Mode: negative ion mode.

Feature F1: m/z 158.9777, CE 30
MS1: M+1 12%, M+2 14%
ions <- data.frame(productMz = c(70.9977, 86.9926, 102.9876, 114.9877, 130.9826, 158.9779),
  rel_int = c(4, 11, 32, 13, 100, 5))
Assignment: Probably not a sample metabolite as such: magnesium adduct ion, MgC3H3O6-. RT 10.0 min.

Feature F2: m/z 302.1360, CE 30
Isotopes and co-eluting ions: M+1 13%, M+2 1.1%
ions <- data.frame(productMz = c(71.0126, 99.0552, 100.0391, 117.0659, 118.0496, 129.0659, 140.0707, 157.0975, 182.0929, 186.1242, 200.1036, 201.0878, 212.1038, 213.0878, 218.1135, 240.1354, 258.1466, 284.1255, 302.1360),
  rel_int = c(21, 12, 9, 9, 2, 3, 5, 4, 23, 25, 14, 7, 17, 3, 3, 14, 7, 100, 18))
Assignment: Ion formula probably C12H20N3O6-. RT 10.0 min.

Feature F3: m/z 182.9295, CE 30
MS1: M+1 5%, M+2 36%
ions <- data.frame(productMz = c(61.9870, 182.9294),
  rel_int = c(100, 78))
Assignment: Likely inorganic or metal-containing ion. A better scan would help confirm this. RT 10.0 min.

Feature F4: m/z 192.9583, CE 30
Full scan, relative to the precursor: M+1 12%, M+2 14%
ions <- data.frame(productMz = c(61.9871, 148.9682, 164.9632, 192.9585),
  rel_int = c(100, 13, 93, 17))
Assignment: Likely inorganic or metal-containing ion. A better scan would help confirm this. RT 10.0 min.

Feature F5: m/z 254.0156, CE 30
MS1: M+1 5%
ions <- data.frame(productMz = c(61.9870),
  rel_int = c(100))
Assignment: Likely inorganic or metal-containing ion. RT 10.0 min.

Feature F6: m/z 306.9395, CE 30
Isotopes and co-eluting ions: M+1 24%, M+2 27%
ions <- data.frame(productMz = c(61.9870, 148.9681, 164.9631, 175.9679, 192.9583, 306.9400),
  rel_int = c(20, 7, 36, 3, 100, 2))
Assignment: Likely inorganic or metal-containing ion. RT 10.1 min.

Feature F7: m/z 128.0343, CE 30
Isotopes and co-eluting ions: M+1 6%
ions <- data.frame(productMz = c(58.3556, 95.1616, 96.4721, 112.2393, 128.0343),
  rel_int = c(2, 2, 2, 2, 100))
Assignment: Ion formula probably C5H6NO3-. A better scan would help confirm this. RT 10.1 min.

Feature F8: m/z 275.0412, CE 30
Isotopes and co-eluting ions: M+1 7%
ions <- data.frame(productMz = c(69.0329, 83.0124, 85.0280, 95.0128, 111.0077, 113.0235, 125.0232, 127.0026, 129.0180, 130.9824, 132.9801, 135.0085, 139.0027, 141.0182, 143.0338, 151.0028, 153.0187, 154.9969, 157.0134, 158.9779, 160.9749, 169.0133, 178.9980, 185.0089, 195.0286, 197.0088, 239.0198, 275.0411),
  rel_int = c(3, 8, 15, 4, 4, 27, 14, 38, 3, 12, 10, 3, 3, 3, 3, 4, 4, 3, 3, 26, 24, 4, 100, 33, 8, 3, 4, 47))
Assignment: Ion formula probably C10H11O9-. RT 10.1 min.
Assigned peaks: 275.0411: C10H11O9- precursor; 195.0286: C9H7O5- (loss of CH4O4); 185.0089: C7H5O6- (loss of C3H6O3); 169.0133: C7H5O5-; 158.9779: CH3O9-; 127.0026: C5H3O4-; 125.0232: C6H5O3-; 113.0235: C5H5O3-; 111.0077: C5H3O3-; 85.0280: C4H5O2-; 83.0124: C4H3O2-

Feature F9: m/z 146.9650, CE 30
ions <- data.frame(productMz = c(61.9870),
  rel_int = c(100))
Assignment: Likely inorganic or metal-containing ion. A better scan would help confirm this. RT 10.2 min.

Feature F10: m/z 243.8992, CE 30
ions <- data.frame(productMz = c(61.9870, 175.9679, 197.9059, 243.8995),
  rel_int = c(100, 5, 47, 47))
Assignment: Likely inorganic or metal-containing ion. A better scan would help confirm this. RT 10.2 min.

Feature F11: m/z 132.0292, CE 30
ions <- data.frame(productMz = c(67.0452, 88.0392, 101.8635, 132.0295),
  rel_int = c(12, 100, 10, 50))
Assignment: Likely Aspartic acid, NC(CC(=O)O)C(=O)O (C4H7NO4, [M-H]-). Class: Carboxylic acids and derivatives. A better scan would help confirm this. RT 10.2 min.
Assigned peaks: 132.0295: C4H6NO4- precursor; 88.0392: C3H6NO2- (loss of CO2)
Structure candidates for C4H7NO4 [M-H]-, most likely first: Aspartic acid, NC(CC(=O)O)C(=O)O: 0.77; something else: 0.23

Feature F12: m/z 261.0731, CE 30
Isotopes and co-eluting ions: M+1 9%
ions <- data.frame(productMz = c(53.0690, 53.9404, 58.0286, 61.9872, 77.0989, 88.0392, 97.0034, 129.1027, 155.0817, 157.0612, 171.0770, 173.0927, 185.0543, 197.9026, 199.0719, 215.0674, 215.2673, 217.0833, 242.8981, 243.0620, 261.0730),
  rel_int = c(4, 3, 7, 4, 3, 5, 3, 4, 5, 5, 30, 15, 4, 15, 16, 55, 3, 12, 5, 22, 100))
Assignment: Low-mass fragments fit 88.0392 C3H6NO2-, 58.0286 C2H4NO-. RT 10.2 min.

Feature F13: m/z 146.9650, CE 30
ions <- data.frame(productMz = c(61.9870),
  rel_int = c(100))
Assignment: Likely inorganic or metal-containing ion. A better scan would help confirm this. RT 10.3 min.

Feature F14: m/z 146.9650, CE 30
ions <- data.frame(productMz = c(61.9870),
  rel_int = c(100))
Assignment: Likely inorganic or metal-containing ion. A better scan would help confirm this. RT 10.3 min.

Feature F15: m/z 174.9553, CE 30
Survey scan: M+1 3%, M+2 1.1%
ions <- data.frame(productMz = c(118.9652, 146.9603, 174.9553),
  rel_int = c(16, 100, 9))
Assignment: Likely inorganic or metal-containing ion. A better scan would help confirm this. RT 10.3 min.

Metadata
Species: Arabidopsis thaliana
Instrument: Thermo Q Exactive HF hybrid Orbitrap
Sample: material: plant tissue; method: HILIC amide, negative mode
Study: Arabidopsis Nit1 knockout metabolomics
